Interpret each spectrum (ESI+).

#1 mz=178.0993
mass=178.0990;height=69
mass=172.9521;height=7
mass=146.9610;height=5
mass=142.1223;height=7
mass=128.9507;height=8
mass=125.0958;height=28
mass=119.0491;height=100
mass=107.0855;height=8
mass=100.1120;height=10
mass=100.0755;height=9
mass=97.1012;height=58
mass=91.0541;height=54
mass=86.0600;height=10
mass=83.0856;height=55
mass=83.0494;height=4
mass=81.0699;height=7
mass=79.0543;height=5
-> [M+H]+ of C8H16ClNO; a weak lead is 8-chlorooctanamide, NC(=O)CCCCCCCCl or something close to it. (p = 0.51). RT = 3.4 min.
Chance of each structure for C8H16ClNO [M+H]+: 8-chlorooctanamide, NC(=O)CCCCCCCCl (0.32); something else (0.68)
Peaks: 79.0543 C6H7+; 81.0699 C6H9+; 83.0494 C5H7O+; 83.0856 C6H11+; 86.0600 C4H8NO+; 97.1012 C7H13+; 100.0755 C5H10NO+; 100.1120 C6H14N+; 142.1223 C8H16NO+; 178.0990 precursor

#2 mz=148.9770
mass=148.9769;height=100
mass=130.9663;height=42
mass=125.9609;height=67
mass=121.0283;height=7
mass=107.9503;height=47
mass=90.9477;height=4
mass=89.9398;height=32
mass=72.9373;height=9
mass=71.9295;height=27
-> Reads as inorganic or metal-containing ion. (p = 0.80). RT = 0.7 min

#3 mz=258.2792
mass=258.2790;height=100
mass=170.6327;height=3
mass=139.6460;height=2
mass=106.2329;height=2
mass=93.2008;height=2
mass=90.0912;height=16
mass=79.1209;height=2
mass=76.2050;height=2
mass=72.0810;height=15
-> Ion C16H36NO+, likely [M+H]+ of C16H35NO; structure open. (p = 0.78). RT = 4.9 min.
Peaks: 72.0810 C4H10N+; 90.0912 C4H12NO+; 258.2790 precursor

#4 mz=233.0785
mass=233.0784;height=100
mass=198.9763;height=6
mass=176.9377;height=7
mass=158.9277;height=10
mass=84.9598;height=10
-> Composition C11H14NaO4+; not identified further. This ion alone may not settle the call. RT = 2.7 min

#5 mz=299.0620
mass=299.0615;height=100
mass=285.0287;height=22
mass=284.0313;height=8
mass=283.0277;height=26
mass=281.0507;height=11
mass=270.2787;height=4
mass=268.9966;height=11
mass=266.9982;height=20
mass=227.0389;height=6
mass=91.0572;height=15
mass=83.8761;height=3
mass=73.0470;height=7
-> Reads as metal adduct ion. (p = 0.52). RT = 6.5 min

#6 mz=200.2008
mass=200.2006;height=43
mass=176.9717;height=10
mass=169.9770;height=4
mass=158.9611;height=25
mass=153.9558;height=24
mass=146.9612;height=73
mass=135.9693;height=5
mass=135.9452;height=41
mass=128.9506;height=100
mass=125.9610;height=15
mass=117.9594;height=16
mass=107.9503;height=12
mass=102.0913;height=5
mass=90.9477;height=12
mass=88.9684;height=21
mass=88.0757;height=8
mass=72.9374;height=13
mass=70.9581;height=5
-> Ion formula probably C12H26NO+. Much of the strong signal is not assigned to this ion. RT = 6.7 min

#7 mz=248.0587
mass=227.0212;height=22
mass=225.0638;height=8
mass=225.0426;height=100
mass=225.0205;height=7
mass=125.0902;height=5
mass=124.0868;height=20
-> Reads as siloxane background ion. (p = 0.95). RT = 8.4 min

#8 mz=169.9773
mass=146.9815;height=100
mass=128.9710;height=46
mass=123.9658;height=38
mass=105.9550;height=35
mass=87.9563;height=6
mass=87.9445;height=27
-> Reads as inorganic or metal-containing ion. (p = 0.80). RT = 6.9 min

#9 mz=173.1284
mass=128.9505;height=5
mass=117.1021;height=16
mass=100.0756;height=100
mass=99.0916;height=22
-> Tentatively N-[2-(propanoylamino)ethyl]propanamide, CCC(=O)NCCNC(=O)CC (C8H16N2O2, [M+H]+). Class: Carboxylic acids and derivatives. (p = 0.52). RT = 0.7 min.
Chance of each structure for C8H16N2O2 [M+H]+: N-[2-(propanoylamino)ethyl]propanamide, CCC(=O)NCCNC(=O)CC (0.52); something else (0.48)
Peaks: 99.0916 C5H11N2+; 100.0756 C5H10NO+; 117.1021 C5H13N2O+

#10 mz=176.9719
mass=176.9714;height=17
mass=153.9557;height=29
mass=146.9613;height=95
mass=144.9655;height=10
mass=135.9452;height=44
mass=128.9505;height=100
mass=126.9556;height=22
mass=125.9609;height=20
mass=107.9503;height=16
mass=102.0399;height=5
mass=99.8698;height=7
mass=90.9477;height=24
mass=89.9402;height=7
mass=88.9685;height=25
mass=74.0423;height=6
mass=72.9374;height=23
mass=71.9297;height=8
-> Reads as inorganic or metal-containing ion. (p = 0.80). RT = 2.4 min

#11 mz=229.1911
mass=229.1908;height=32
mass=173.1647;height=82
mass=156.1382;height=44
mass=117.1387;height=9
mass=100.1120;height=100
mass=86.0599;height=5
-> [M+H]+ of C12H24N2O2; a weak lead is N-[6-(propanoylamino)hexyl]propanamide, CCC(=O)NCCCCCCNC(=O)CC or something close to it. Class: Carboxylic acids and derivatives. (p = 0.52). RT = 1.6 min.
Chance of each structure for C12H24N2O2 [M+H]+: N-[6-(propanoylamino)hexyl]propanamide, CCC(=O)NCCCCCCNC(=O)CC (0.43); something else (0.57)
Peaks: 86.0599 C4H8NO+; 100.1120 C6H14N+; 117.1387 C6H17N2+; 156.1382 C9H18NO+; 173.1647 C9H21N2O+; 229.1908 precursor

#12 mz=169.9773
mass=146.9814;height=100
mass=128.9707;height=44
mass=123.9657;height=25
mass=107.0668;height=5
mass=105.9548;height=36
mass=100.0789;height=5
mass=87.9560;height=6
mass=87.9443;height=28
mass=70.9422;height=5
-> Reads as inorganic or metal-containing ion. (p = 0.80). RT = 6.4 min

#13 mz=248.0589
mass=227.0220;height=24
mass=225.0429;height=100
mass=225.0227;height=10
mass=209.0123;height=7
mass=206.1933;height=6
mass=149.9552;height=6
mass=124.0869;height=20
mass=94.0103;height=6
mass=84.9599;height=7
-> Reads as siloxane background ion. (p = 0.95). RT = 4.5 min

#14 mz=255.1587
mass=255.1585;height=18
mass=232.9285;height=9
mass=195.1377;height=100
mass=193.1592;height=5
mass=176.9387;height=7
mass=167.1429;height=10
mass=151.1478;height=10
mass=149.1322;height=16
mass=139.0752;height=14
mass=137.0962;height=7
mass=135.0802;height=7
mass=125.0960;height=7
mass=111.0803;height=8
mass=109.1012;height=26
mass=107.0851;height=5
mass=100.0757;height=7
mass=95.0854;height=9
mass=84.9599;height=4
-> Ion C14H23O4+, likely [M+H]+ of C14H22O4; structure open. (p = 0.88). RT = 4.7 min.
Peaks: 95.0854 C7H11+; 107.0851 C8H11+; 109.1012 C8H13+; 111.0803 C7H11O+; 125.0960 C8H13O+; 135.0802 C9H11O+; 137.0962 C9H13O+; 139.0752 C8H11O2+; 149.1322 C11H17+; 151.1478 C11H19+; 167.1429 C11H19O+; 193.1592 C13H21O+; 195.1377 C12H19O2+; 255.1585 precursor

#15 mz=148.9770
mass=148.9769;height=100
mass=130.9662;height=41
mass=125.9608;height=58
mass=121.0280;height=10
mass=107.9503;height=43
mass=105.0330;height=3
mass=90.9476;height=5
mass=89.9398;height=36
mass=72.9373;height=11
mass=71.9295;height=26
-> Reads as inorganic or metal-containing ion. (p = 0.80). RT = 1.9 min

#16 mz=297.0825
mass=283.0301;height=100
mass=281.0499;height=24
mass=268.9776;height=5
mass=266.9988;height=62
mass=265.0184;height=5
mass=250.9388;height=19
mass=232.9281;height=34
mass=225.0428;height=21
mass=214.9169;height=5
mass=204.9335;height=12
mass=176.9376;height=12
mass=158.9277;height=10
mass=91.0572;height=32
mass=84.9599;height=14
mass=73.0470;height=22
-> Reads as iron adduct ion (FeC10H25O4S+). (p = 0.68). RT = 6.5 min

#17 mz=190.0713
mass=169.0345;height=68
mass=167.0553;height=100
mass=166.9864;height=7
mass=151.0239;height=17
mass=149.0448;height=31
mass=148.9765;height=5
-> Reads as siloxane background ion. (p = 0.95). RT = 2.0 min

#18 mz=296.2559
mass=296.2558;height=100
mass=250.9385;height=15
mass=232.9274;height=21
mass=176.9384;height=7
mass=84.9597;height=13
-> Reads as inorganic or metal-containing ion. (p = 0.80). RT = 4.5 min

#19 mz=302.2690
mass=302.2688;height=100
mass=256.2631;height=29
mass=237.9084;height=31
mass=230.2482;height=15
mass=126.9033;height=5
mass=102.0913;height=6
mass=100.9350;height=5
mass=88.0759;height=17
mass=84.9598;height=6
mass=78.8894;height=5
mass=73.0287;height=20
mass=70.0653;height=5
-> Composition C17H36NO3+; not identified further. (p = 1.00). RT = 4.9 min.
Peaks: 70.0653 C4H8N+; 73.0287 C3H5O2+; 88.0759 C4H10NO+; 102.0913 C5H12NO+; 230.2482 C14H32NO+; 256.2631 C16H34NO+; 302.2688 precursor

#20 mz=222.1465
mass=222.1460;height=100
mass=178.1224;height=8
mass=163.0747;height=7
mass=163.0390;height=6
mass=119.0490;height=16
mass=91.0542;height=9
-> Ion formula probably C11H21NNaO2+. RT = 3.2 min

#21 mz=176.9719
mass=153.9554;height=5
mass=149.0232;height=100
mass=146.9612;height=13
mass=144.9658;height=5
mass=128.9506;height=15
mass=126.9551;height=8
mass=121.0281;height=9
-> Reads as inorganic or metal-containing ion. A better scan would help confirm this. (p = 0.78). RT = 5.2 min

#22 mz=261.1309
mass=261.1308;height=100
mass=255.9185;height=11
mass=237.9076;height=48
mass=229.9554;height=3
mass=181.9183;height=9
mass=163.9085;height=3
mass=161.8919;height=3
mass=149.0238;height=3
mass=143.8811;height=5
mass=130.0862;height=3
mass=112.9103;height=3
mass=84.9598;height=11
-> Reads as inorganic or metal-containing ion. (p = 0.80). RT = 0.7 min

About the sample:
Instrument: Q Exactive
Run details: run type: blank; method: C18-polar chromatography, positive mode, Q Exactive
Title: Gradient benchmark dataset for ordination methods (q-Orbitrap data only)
